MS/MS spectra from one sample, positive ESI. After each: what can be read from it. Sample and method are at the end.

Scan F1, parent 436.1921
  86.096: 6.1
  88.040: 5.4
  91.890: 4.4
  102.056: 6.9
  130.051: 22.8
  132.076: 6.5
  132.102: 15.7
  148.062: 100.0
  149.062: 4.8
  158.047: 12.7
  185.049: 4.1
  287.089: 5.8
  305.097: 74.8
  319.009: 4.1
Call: By mass alone: 88.040 C3H6NO2+, 86.096 C5H12N+. Retention 36 s.

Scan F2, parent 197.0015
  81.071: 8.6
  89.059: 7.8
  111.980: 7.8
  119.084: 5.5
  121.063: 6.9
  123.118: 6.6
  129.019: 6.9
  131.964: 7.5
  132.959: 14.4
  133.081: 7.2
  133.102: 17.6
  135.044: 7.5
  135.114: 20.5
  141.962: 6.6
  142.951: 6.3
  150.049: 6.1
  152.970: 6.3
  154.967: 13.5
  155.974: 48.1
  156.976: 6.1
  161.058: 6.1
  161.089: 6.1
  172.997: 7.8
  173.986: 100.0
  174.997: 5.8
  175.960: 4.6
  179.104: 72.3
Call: Likely inorganic or metal-containing ion. This scan alone may not settle the call. Confidence 0.77. Retention 130 s.

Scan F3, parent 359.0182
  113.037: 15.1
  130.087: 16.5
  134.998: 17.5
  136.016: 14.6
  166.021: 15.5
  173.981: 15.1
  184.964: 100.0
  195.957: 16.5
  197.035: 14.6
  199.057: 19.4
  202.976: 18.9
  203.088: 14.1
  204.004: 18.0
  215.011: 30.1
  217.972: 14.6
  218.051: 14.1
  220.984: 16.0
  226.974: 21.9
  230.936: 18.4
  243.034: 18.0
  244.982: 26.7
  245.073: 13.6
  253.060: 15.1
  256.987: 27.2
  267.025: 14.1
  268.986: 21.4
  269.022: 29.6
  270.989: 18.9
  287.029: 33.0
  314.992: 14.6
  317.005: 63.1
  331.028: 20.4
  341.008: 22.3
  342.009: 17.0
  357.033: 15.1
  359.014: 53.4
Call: Neutral losses: H2O to 341.008, C5H8O4 to 226.974. Tentative formulas, best first: C12H11N2O9S+ 0.19. Retention 36 s.

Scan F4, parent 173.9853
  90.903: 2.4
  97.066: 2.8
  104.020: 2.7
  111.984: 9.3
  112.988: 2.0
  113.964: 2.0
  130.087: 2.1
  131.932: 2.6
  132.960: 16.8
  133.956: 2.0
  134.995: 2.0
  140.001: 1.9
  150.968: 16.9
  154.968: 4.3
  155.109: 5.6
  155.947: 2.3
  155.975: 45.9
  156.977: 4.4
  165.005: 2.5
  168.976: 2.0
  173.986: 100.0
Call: Likely inorganic or metal-containing ion. Confidence 0.80. Retention 44 s.

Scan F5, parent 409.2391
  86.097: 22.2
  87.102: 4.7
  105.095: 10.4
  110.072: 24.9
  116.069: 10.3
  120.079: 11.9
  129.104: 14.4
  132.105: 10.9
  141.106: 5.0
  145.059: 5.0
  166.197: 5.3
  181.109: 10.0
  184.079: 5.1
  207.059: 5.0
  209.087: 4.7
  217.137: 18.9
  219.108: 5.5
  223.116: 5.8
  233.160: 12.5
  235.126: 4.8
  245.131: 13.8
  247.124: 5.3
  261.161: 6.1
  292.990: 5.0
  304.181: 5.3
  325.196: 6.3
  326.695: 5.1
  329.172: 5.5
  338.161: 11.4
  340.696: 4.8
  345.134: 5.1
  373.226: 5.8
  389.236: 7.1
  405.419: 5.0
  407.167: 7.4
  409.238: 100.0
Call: By mass alone: 145.059 C5H9N2O3+, 116.069 C5H10NO2+, 86.097 C5H12N+. Retention 123 s.

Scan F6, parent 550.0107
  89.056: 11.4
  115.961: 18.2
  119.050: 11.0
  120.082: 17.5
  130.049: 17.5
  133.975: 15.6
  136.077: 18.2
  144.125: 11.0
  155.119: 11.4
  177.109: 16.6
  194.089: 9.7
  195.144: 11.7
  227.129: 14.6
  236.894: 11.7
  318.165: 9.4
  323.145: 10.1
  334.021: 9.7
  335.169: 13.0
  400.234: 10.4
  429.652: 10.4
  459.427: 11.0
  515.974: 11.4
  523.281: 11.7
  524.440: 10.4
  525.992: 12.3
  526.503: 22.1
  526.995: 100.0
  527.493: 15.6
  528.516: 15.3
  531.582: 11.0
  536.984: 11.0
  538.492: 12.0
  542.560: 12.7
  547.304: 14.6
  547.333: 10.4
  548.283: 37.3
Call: By mass alone: 136.077 C8H10NO+, 120.082 C8H10N+. Retention 127 s.

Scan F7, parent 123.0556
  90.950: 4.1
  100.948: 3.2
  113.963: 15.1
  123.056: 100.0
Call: Best ion formula, uncertain: C6H7N2O+. Retention 110 s.

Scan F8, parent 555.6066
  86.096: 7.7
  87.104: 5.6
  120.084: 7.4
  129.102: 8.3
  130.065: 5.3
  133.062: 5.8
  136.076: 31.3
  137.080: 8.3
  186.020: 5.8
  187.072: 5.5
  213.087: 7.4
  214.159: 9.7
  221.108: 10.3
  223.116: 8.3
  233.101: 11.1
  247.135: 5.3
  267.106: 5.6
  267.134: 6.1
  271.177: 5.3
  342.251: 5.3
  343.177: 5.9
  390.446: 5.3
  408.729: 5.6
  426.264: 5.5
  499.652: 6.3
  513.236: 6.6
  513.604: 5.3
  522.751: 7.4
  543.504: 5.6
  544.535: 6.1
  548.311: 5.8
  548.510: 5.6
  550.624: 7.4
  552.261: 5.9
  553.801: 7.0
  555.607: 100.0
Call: By mass alone: 130.065 C9H8N+, 86.096 C5H12N+. Retention 124 s.

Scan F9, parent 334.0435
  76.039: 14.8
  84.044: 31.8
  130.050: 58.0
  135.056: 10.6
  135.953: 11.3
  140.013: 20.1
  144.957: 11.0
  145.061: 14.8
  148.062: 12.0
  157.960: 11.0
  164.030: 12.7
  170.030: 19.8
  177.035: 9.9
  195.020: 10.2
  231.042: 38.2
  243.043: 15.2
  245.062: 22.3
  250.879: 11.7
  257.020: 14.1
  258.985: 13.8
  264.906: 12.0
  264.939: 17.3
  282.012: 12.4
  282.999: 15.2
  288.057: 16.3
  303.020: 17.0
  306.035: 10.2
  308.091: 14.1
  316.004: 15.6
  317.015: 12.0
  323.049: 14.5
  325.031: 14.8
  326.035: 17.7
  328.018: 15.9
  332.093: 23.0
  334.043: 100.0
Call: Neutral losses: NH3 to 317.015. By mass alone: 130.050 C5H8NO3+, 76.039 C2H6NO2+. Tentative formulas, best first: C10H13N3O8P+ 0.26. Retention 41 s.

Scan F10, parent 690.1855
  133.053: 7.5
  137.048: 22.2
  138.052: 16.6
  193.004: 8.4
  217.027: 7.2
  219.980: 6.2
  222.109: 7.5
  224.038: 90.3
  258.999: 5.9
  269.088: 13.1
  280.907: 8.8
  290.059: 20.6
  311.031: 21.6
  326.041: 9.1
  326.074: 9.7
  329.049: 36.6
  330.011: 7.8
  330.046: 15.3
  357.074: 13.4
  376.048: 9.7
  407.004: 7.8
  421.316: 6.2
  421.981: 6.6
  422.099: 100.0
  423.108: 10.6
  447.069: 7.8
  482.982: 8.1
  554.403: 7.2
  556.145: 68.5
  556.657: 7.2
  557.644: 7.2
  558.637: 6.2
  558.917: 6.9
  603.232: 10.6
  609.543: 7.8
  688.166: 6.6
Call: Tentative formulas, best first: C23H41NNaO19S+ 0.14. Retention 67 s.

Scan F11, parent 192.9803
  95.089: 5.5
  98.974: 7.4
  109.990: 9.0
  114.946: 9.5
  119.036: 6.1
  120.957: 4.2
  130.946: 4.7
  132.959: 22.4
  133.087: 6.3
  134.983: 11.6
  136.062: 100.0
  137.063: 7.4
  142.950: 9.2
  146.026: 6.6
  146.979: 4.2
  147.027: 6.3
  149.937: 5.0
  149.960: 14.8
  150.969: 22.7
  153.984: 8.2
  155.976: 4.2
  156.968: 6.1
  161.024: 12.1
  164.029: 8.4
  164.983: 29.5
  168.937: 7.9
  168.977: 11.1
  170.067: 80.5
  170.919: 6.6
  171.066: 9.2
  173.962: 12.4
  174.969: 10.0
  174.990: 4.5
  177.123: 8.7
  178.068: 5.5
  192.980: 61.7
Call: Neutral losses: H2O to 174.969, C2H2O to 150.969, C2H4O2 to 132.959. Retention 45 s.

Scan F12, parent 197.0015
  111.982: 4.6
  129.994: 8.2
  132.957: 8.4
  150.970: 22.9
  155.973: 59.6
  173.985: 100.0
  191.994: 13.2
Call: Likely inorganic or metal-containing ion. Confidence 0.80. Retention 69 s.

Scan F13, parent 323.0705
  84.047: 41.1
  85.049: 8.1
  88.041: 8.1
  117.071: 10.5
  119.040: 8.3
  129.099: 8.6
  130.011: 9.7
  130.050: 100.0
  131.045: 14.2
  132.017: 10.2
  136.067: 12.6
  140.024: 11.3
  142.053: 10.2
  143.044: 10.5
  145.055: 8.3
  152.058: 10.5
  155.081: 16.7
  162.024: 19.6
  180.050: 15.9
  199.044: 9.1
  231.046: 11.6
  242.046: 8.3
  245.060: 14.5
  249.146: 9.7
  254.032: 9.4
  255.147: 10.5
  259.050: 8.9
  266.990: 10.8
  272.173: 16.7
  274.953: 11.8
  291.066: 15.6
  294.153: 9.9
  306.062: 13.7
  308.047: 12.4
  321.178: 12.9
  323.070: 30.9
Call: By mass alone: 143.044 C5H7N2O3+, 130.050 C5H8NO3+, 117.071 C9H9+. Retention 96 s.

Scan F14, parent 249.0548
  76.040: 6.0 [C2H6NO2+ (C6H7NO3S lost)]
  116.016: 8.1 [C4H6NOS+ (C4H7NO4 lost)]
  146.029: 12.1
  162.023: 17.3 [C5H8NO3S+ (C3H5NO2 lost)]
  191.020: 5.6
  203.048: 100.0 [C7H11N2O3S+ (CH2O2 lost)]
  204.049: 13.2
  205.994: 4.2
  206.990: 4.5
  231.056: 4.2
  238.062: 5.2
  249.055: 88.9 [precursor]
Call: C8H13N2O5S+; most likely C8H12N2O5S as [M+H]+. No structure assigned. This scan alone may not settle the call. Confidence 0.86. Retention 49 s.
Chance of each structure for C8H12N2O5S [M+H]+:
- O=C(O)CNC(=O)C1CSCC(C(=O)O)N1 (in silico), p=0.10
- other, p=0.90

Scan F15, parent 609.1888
  130.049: 27.1 [C5H8NO3+]
  131.046: 6.2 [C4H7N2O3+]
  148.061: 100.0 [C5H10NO4+]
  155.083: 4.8
  158.046: 11.0
  177.033: 22.2
  179.049: 5.2 [C13H7O+]
  185.038: 8.4
  199.072: 6.2 [C8H11N2O4+]
  204.084: 4.4
  211.024: 4.4
  231.043: 53.5
  232.044: 6.8
  235.023: 17.6
  265.031: 6.4 [C7H9N2O9+]
  288.067: 7.1
  305.099: 90.7 [C11H17N2O8+]
  306.097: 9.8 [C15H16NO6+]
  308.088: 4.2 [C13H14N3O6+]
  355.075: 25.2
  409.086: 12.4
  484.114: 15.2
  485.119: 4.2
  538.121: 6.1
  595.150: 6.1
Call: Best ion formula, uncertain: C22H33N4O16+. This ion alone may not settle the call. Confidence 0.57. Retention 38 s.

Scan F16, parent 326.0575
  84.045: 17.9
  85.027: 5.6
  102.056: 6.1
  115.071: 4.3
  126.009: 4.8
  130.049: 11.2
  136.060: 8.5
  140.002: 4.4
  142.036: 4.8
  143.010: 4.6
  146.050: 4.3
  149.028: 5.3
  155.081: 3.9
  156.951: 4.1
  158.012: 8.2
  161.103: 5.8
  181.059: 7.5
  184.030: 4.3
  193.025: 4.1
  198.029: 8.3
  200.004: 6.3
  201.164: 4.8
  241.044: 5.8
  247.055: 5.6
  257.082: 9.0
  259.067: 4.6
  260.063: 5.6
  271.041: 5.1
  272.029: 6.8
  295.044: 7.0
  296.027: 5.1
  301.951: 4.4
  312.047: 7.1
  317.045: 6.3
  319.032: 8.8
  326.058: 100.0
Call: By mass alone: 102.056 C4H8NO2+, 84.045 C4H6NO+. Retention 41 s.

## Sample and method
Organism: Mus musculus
Instrument: Bruker impact HD (Q-TOF)
Preparation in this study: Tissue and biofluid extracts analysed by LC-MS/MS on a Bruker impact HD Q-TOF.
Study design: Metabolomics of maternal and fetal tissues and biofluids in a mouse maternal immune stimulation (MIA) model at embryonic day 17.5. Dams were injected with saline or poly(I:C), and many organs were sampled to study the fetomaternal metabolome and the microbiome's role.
Time: embryonic day 17.5
Title: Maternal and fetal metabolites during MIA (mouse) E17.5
Keywords: Microbiome, pregnancy, fetomaternal
Repository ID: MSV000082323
